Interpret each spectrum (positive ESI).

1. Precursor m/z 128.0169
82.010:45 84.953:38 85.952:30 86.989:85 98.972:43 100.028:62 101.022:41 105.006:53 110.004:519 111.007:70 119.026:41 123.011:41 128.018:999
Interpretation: Tentative formulas, best first: C5H6NOS+, score 0.70. If right, neutral C5H5NOS, [M+H]+. Under C5H6NOS+: fragment formulas: 110.004 C5H4NS+, 86.989 C3H3OS+. Elutes at 0.2 min.

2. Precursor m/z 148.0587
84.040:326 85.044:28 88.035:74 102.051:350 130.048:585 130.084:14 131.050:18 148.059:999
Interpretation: Best ion formula, uncertain: C5H10NO4+. This scan alone may not settle the call. Elutes at 0.3 min.

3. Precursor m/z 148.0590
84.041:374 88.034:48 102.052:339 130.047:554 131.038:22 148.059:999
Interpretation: Best ion formula, uncertain: C5H10NO4+. This scan alone may not settle the call. Elutes at 0.3 min.

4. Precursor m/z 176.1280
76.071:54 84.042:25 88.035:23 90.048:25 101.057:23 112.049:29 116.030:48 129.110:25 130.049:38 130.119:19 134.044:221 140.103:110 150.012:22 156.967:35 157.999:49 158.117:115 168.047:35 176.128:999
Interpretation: Best ion formula, uncertain: C8H18NO3+. Elutes at 0.3 min.

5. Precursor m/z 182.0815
97.968:62 113.963:87 119.042:301 123.042:339[C7H7O2+ (loss of C2H5NO)] 124.017:47 136.074:999[C8H10NO+ tyrosine immonium] 136.111:58 137.077:52 139.035:52 139.969:47 141.955:91 147.042:118[C9H7O2+ (loss of H2O + NH3)] 154.045:56 159.968:109 164.064:58 165.055:747[C9H9O3+ (loss of NH3)] 166.060:116 182.081:582[C9H12NO3+ precursor]
Interpretation: Likely Tyrosine, NC(Cc1ccc(O)cc1)C(=O)O (C9H11NO3, [M+H]+). This scan alone may not settle the call. Estimated probability 0.77. Elutes at 0.3 min.
Possible structures for C9H11NO3 [M+H]+ (probability): Tyrosine, NC(Cc1ccc(O)cc1)C(=O)O 77% | none of these 23%

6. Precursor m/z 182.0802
91.053:37 97.945:37 119.045:59 121.057:35 123.042:255[C7H7O2+ (loss of C2H5NO)] 127.995:40 129.040:49 131.967:71 136.074:999[C8H10NO+ tyrosine immonium] 137.074:108 141.955:75 147.044:50[C9H7O2+ (loss of H2O + NH3)] 156.975:50 157.940:42 159.967:324 165.053:934[C9H9O3+ (loss of NH3)] 179.028:41 182.081:838[C9H12NO3+ precursor]
Interpretation: Tyrosine, NC(Cc1ccc(O)cc1)C(=O)O; C9H11NO3, [M+H]+. No standard was run. This scan alone may not settle the call. Estimated probability 0.91. Elutes at 0.4 min.
Possible structures for C9H11NO3 [M+H]+ (probability): Tyrosine, NC(Cc1ccc(O)cc1)C(=O)O 91% | none of these 9%

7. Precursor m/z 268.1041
111.043:41[C6H7O2+ (loss of C4H7N5O2)] 119.028:51 133.046:45 136.059:999 137.045:164[C5H5N4O+ (loss of C5H9NO3)] 138.046:63 145.008:61 150.056:75[C8H8NO2+ (loss of C2H6N4O2)] 152.064:43[C3H10N3O4+ (loss of C7H4N2)] 154.074:47 161.077:55 163.038:35 192.086:41[C8H10N5O+ (loss of C2H4O3)] 199.966:45 226.041:49 231.136:37 268.107:345
Interpretation: Ion C10H14N5O4+, likely [M+H]+ of C10H13N5O4; structure open. Estimated probability 0.70. Elutes at 0.4 min.
Possible structures for C10H13N5O4 [M+H]+ (probability): Adenosine, Nc1ncnc2c1ncn2C1OC(CO)C(O)C1O 23% | none of these 77%

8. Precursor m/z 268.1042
85.028:80[C4H5O2+ (loss of C6H9N5O2)] 98.018:67 105.030:57[C2H5N2O3+ (loss of C8H9N3O)] 109.026:70 136.061:999[C5H6N5+ protonated adenine] 137.044:799[C5H5N4O+ (loss of C5H9NO3)] 138.047:51 152.061:57 155.076:57 177.096:70 182.050:83 191.063:60 208.053:73 235.040:73 239.002:73 251.098:64 266.182:57 268.103:585[C10H14N5O4+ precursor]
Interpretation: Likely Adenosine, Nc1ncnc2c1ncn2C1OC(CO)C(O)C1O (C10H13N5O4, [M+H]+). Class: Purine nucleosides. Estimated probability 0.77. Elutes at 0.4 min.
Possible structures for C10H13N5O4 [M+H]+ (probability): Adenosine, Nc1ncnc2c1ncn2C1OC(CO)C(O)C1O 77% | none of these 23%

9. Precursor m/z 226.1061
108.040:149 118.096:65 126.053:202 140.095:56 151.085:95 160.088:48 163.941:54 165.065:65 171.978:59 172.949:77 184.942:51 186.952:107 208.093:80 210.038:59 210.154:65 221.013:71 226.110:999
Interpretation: Neutral losses: H2O to 208.093. Fragments with one fitting formula: 118.096 C4H12N3O+. Elutes at 0.4 min.

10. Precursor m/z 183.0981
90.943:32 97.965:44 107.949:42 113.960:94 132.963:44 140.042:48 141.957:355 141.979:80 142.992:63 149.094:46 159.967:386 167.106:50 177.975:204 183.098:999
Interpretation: Reads as inorganic or metal-containing ion. Estimated probability 0.80. Elutes at 1.4 min.

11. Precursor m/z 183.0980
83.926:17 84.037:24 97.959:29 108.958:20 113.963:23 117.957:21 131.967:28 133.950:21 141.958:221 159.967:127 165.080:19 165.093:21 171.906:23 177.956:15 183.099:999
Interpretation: Reads as inorganic or metal-containing ion. Estimated probability 0.80. Elutes at 1.4 min.

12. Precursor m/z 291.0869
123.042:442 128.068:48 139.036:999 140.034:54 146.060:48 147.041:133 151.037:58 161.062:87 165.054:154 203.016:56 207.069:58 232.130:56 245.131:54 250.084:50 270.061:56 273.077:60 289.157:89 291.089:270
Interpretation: Ion formula C15H15O6+; adduct and structure open. This scan alone may not settle the call. Much of the strong signal is not assigned to this ion. Elutes at 2.1 min.

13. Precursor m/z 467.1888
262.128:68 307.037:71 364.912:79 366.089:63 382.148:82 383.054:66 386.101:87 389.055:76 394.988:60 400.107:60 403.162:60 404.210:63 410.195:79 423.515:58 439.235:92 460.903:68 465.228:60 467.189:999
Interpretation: Best ion formula, uncertain: C21H32NaO10+. This ion alone may not settle the call. Elutes at 2.2 min.

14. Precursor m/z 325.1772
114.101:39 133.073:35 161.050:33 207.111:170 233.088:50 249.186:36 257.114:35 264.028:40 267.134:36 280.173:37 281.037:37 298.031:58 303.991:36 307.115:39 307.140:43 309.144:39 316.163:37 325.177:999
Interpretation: Neutral losses: C5H8 to 257.114. Fragments with one fitting formula: 114.101 C5H12N3+. Elutes at 2.2 min.

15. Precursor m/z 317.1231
102.087:77 149.057:999 150.060:186 167.069:71[C9H11O3+ (loss of C5H10O5)] 173.131:77 177.054:83 179.030:68 182.058:190 185.082:155[C9H13O4+ (loss of C5H8O4)] 194.057:345 197.078:507[C10H13O4+ (loss of C4H8O4)] 209.080:480[C11H13O4+ (loss of C3H8O4)] 227.092:439[C11H15O5+ (loss of C3H6O3)] 235.094:89[C13H15O4+ (loss of CH6O4)] 251.090:177[C13H15O5+ (loss of CH6O3)] 263.090:279[C14H15O5+ (loss of 3 H2O)] 281.105:212 282.100:75
Interpretation: Ion formula C14H21O8+; adduct and structure open. May be an in-source fragment. Estimated probability 0.98. Elutes at 2.3 min.

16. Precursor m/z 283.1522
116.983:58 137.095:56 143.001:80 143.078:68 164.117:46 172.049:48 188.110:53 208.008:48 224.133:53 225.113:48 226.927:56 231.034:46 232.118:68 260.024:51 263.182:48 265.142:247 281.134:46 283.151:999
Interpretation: Best ion formula, uncertain: C15H23O5+. This scan alone may not settle the call. Elutes at 2.4 min.

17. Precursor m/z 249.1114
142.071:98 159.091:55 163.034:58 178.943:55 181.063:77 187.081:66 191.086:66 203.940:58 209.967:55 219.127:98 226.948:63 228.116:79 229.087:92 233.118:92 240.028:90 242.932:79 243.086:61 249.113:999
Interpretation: Ion formula C14H17O4+; adduct and structure open. This scan alone may not settle the call. Elutes at 2.5 min.

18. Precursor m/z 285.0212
95.080:22 108.045:127[C6H6NO+ (loss of C4H4ClN3OS)] 115.080:23 130.014:27 133.080:23 142.937:22 156.010:999[C6H6NO2S+ (loss of C4H4ClN3)] 157.012:81 165.127:27 223.129:25 233.118:20 255.085:23 255.959:22 261.134:20 265.083:23 283.147:37 283.213:69 285.023:418
Interpretation: Tentatively Sulfaclozine, Nc1ccc(S(=O)(=O)Nc2cncc(Cl)n2)cc1 (C10H9ClN4O2S, [M+H]+). This scan alone may not settle the call. Estimated probability 0.52. Elutes at 2.6 min.
Possible structures for C10H9ClN4O2S [M+H]+ (probability): Sulfaclozine, Nc1ccc(S(=O)(=O)Nc2cncc(Cl)n2)cc1 52% | Sulfachloropyridazine, Nc1ccc(S(=O)(=O)Nc2ccc(Cl)nn2)cc1 32% | sulfachlorpyrazine, Nc1ccc(S(=O)(=O)Nc2cnc(Cl)cn2)cc1 4% | none of these 12%

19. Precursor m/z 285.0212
108.041:84 112.086:40 123.037:25 130.011:33 156.010:999[C6H6NO2S+ (loss of C4H4ClN3)] 157.009:35 283.153:39 283.215:20 285.020:347[C10H10ClN4O2S+ precursor]
Interpretation: Tentatively Sulfaclozine, Nc1ccc(S(=O)(=O)Nc2cncc(Cl)n2)cc1 (C10H9ClN4O2S, [M+H]+). This scan alone may not settle the call. Estimated probability 0.52. Elutes at 2.6 min.
Possible structures for C10H9ClN4O2S [M+H]+ (probability): Sulfaclozine, Nc1ccc(S(=O)(=O)Nc2cncc(Cl)n2)cc1 52% | Sulfachloropyridazine, Nc1ccc(S(=O)(=O)Nc2ccc(Cl)nn2)cc1 32% | sulfachlorpyrazine, Nc1ccc(S(=O)(=O)Nc2cnc(Cl)cn2)cc1 4% | none of these 12%

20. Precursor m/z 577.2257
130.064:35 181.103:35 263.122:48[C13H20NaO4+] 267.159:357[C15H23O4+] 268.166:47 307.141:34[C13H23O8+] 337.107:107 365.134:96[C20H22NaO5+] 399.185:50[C16H31O11+ (loss of C11H7NaO)] 434.205:34 469.156:34 483.155:45 513.310:34 539.643:38 563.189:67 574.226:37 575.171:77 577.226:999[C27H38NaO12+ precursor]
Interpretation: Tentatively Ssioriside, COc1cc(CC(CO)C(COC2OCC(O)C(O)C2O)Cc2cc(OC)c(O)c(OC)c2)cc(OC)c1O or a related isomer (C27H38O12, [M+Na]+). This ion alone may not settle the call. Estimated probability 0.51. Elutes at 2.7 min.

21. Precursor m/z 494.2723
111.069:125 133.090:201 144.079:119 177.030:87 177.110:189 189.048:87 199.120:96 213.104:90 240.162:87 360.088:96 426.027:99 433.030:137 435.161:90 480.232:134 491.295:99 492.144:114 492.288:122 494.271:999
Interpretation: Best ion formula, uncertain: C26H40NO8+. This ion alone may not settle the call. Elutes at 2.9 min.

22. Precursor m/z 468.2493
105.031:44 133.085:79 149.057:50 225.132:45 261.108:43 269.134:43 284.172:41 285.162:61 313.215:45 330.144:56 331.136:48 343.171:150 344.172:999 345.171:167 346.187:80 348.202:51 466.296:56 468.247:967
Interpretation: Tentative formulas, best first: C26H34N3O5+, score 0.19. Elutes at 2.9 min.

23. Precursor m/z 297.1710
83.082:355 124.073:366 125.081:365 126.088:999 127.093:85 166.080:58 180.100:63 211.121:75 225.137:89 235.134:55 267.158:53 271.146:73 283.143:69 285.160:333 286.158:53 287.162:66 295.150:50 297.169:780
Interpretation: Tentative formulas, best first: C17H21N4O+, score 0.26. Elutes at 3.1 min.

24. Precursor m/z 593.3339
285.160:27 343.166:313 344.173:330[C22H22N3O+] 345.178:121 346.182:16 466.234:17 467.242:19[C28H35O6+ (loss of C5H10N4)] 468.250:116 469.256:113[C28H37O6+ (loss of C5H8N4)] 470.265:143 471.269:32 591.319:241 593.334:999[C33H45N4O6+ precursor]
Interpretation: Ion C33H45N4O6+, likely [M+H]+ of C33H44N4O6; structure open. Estimated probability 0.88. Elutes at 3.1 min.
Possible structures for C33H44N4O6 [M+H]+ (probability): CCC1=C(C)C(=O)NC1CC1=NC(=Cc2[nH]c(CC3NC(=O)C(CC)C3C)c(C)c2CCC(=O)O)C(CCC(=O)O)=C1C (in silico) 12% | CCC=C(C)C(Cc1[nH]c(C=C2N=C(CC3NC(=O)C(C)=C3CC)C(C)=C2CCC(=O)O)c(CCC(=O)O)c1C)NC=O 4% | none of these 84%

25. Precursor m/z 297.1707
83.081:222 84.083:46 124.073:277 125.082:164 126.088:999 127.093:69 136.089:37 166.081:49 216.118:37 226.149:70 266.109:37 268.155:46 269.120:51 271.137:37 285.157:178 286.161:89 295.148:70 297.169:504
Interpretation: Tentative formulas, best first: C17H21N4O+, score 0.09. Elutes at 3.1 min.

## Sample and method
Sample origin: Homo sapiens
MS platform: maXis
Material: feces
Clinical group: healthy
Title: DrugMetabolism
